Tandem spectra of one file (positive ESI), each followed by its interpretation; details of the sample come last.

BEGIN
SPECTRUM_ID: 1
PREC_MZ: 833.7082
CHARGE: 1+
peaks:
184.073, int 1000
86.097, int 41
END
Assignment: Probably SM 42:0;O3, C47H97N2O7P, as [M+H]+. Observed at 747 s. CE 25.
Peak formulas, by exact mass: 184.073 C5H15NO4P+; 86.097 C5H12N+

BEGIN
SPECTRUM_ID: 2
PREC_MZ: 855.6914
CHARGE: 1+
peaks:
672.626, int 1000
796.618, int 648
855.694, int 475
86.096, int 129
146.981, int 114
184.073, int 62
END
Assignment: Probably SM 42:0;O3, C47H97N2O7P, as [M+Na]+. Another ion of the same compound would help confirm this. Observed at 750 s. CE 25.
Peak formulas, by exact mass: 855.694 C47H97N2NaO7P+ (precursor); 796.618 C44H88NNaO7P+ loss of C3H9N; 672.626 C42H83NNaO3+ loss of C5H14NO4P; 86.096 C5H12N+

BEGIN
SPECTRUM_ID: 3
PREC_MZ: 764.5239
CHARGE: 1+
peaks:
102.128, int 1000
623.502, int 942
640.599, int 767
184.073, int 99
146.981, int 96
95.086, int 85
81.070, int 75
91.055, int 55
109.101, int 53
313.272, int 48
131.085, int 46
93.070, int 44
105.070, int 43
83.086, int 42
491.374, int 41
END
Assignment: Ion formula C43H75NO8P+; adduct and structure open. Observed at 749 s. CE 25.

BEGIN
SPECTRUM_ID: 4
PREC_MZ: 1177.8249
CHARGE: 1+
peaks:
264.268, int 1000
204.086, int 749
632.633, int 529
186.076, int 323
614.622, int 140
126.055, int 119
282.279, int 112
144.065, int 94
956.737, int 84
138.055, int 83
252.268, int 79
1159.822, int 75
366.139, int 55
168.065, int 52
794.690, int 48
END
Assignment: [M+H]+ of C62H116N2O18; a weak lead is CCCCCCCCCCCCCC=CC(O)C(COC1OC(CO)C(OC2OC(CO)C(O)C(OC3OC(CO)C(O)C(O)C3NC(C)=O)C2O)C(O)C1O)NC(=O)CCCCCCCCCCCCCCCCCCCCCCC or something close to it. Class: Sphingolipids. Observed at 755 s. CE 25.
Chance of each structure for C62H116N2O18 [M+H]+: 21% CCCCCCCCCCCCCC=CC(O)C(COC1OC(CO)C(OC2OC(CO)C(O)C(OC3OC(CO)C(O)C(O)C3NC(C)=O)C2O)C(O)C1O)NC(=O)CCCCCCCCCCCCCCCCCCCCCCC; 11% GA2 d18:1/24:0, CCCCCCCCCCCCCC=CC(O)C(COC1OC(CO)C(OC2OC(CO)C(OC3OC(CO)C(O)C(O)C3NC(C)=O)C(O)C2O)C(O)C1O)NC(=O)CCCCCCCCCCCCCCCCCCCCCCC; 68% other
Peak formulas, by exact mass: 1159.822 C62H115N2O17+ loss of H2O; 794.690 C48H92NO7+; 366.139 C14H24NO10+; 282.279 C18H36NO+; 264.268 C18H34N+; 252.268 C17H34N+; 204.086 C8H14NO5+; 186.076 C8H12NO4+; 168.065 C8H10NO3+; 144.065 C6H10NO3+; 138.055 C7H8NO2+; 126.055 C6H8NO2+

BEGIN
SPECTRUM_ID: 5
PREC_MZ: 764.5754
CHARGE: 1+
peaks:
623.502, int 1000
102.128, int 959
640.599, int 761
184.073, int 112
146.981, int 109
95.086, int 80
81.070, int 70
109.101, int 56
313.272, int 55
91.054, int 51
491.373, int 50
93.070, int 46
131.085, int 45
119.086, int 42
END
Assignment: Best ion formula, uncertain: C46H79NNaO6+. Another ion of the same compound would help confirm this. Observed at 750 s. CE 25.
Peak formulas, by exact mass: 184.073 C10H11NNaO+; 131.085 C10H11+; 119.086 C9H11+; 109.101 C8H13+; 102.128 C6H16N+; 95.086 C7H11+; 93.070 C7H9+; 91.054 C7H7+; 81.070 C6H9+

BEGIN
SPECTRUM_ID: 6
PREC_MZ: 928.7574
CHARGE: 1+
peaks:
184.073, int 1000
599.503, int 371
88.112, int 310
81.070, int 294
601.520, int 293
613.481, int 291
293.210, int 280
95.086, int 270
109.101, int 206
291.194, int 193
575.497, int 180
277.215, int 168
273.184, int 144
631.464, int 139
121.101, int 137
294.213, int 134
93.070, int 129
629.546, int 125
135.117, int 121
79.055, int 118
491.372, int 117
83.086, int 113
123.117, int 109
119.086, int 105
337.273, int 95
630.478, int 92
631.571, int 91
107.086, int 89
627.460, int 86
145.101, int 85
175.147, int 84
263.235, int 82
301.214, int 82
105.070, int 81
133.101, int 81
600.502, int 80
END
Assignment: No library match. Formula: undetermined. Fragments with one fitting formula: 145.101 C11H13+, 135.117 C10H15+, 133.101 C10H13+, 123.117 C9H15+, 121.101 C9H13+, 119.086 C9H11+, 109.101 C8H13+, 107.086 C8H11+, 105.070 C8H9+, 95.086 C7H11+, 93.070 C7H9+, 88.112 C5H14N+, 83.086 C6H11+, 81.070 C6H9+, 79.055 C6H7+. Observed at 747 s. CE 25.

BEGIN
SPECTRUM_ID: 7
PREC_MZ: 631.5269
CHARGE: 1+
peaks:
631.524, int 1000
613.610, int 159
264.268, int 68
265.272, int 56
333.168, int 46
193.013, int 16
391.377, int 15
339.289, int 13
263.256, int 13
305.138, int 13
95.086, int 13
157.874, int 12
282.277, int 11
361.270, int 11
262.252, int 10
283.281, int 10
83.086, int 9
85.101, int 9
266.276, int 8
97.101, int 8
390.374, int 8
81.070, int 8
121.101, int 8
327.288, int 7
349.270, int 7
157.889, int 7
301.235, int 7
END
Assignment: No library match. Formula: undetermined. Fragments with one fitting formula: 97.101 C7H13+, 95.086 C7H11+, 85.101 C6H13+, 83.086 C6H11+. Observed at 753 s. CE 25.

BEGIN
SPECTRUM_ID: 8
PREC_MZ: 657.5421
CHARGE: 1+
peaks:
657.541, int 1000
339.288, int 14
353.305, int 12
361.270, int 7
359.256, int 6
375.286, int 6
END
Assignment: Best ion formula, uncertain: C40H74NaO5+. A better scan would help confirm this. Observed at 755 s. CE 25.
Peak formulas, by exact mass: 657.541 C40H74NaO5+ (precursor); 375.286 C22H40NaO3+; 361.270 C21H38NaO3+; 359.256 C21H36NaO3+; 353.305 C22H41O3+; 339.288 C19H40NaO3+

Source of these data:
Acquired on: Thermo Q Exactive Plus Orbitrap
Method: positive mode, reversed phase C18
Run type: pooled QC
Sample: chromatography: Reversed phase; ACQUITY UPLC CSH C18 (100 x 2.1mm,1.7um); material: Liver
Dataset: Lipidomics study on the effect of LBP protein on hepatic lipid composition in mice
